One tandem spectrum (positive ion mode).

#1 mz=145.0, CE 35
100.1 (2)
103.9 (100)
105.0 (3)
Likely inorganic or metal-containing ion. Confidence 0.65. Eluted at 0.1 min.

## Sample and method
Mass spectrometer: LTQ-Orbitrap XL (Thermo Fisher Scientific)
Sample: a blank or control run
Title: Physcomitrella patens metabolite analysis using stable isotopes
